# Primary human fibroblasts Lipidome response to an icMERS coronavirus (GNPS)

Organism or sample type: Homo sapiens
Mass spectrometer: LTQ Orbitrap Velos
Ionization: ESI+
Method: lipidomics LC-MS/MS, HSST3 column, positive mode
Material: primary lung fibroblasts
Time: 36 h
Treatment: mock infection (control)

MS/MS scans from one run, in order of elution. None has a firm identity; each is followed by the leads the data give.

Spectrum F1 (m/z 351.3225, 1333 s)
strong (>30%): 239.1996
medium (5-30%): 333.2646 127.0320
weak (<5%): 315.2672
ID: Ion formula probably C19H39N6+. This scan alone may not settle the call.

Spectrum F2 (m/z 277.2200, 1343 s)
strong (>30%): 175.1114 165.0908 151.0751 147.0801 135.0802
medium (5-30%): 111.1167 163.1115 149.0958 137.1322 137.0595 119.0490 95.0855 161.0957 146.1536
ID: No formula scored well. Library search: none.

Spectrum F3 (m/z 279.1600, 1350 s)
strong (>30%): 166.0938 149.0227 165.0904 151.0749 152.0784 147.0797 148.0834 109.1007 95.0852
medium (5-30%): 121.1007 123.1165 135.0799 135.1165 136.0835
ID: Composition C16H23O4+; not identified further. Estimated probability 0.99.
Fragment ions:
  165.0904 = C10H13O2+ (loss of C6H10O2)
  151.0749 = C9H11O2+ (loss of C7H12O2)
  149.0227 = C8H5O3+ (loss of C8H18O)
  147.0797 = C10H11O+ (loss of C6H12O3)
  135.1165 = C10H15+ (loss of C6H8O4)
  135.0799 = C9H11O+ (loss of C7H12O3)
  123.1165 = C9H15+ (loss of C7H8O4)
  121.1007 = C9H13+ (loss of C7H10O4)
  109.1007 = C8H13+ (loss of C8H10O4)
  95.0852 = C7H11+ (loss of C9H12O4)

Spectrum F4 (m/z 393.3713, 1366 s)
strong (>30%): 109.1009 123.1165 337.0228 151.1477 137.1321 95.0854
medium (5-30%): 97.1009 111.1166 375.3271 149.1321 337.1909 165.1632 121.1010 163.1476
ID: Ion formula probably C26H49O2+. Estimated probability 0.56.
Fragment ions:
  165.1632 = C12H21+
  163.1476 = C12H19+
  151.1477 = C11H19+
  149.1321 = C11H17+
  137.1321 = C10H17+
  123.1165 = C9H15+
  121.1010 = C9H13+
  111.1166 = C8H15+
  109.1009 = C8H13+
  97.1009 = C7H13+
  95.0854 = C7H11+

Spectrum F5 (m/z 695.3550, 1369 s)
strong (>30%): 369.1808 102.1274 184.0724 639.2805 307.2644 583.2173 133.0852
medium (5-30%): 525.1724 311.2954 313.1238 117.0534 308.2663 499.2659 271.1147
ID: Low-mass fragments fit 117.0534 C5H9O3+, 102.1274 C6H16N+. No formula scored well. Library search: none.

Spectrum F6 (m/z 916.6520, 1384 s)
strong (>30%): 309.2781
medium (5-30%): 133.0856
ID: Likely CCCCCCCCC=CCCCCCCCC(=O)OCCOCCOCCOCCOCCOCCOCCOCCOCCOCCOCCOCCOCCOCCO or a close isomer (C46H90O16, [M+NH4]+). This scan alone may not settle the call. Estimated probability 0.70.
Fragment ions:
  309.2781 = C20H37O2+
  133.0856 = C6H13O3+
Ranked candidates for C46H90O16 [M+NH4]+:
  CCCCCCCCC=CCCCCCCCC(=O)OCCOCCOCCOCCOCCOCCOCCOCCOCCOCCOCCOCCOCCOCCO (70%)
  other (30%)

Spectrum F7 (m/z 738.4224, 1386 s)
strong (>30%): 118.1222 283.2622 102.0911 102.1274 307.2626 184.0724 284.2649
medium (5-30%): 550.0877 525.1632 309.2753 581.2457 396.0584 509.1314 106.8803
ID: Low-mass fragments fit 118.1222 C6H16NO+, 102.1274 C6H16N+. No formula scored well. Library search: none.

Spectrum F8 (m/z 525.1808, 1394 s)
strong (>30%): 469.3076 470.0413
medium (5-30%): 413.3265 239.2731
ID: Ion formula probably C25H35O8P2+. This scan alone may not settle the call. Much of the strong signal is not assigned to this ion.
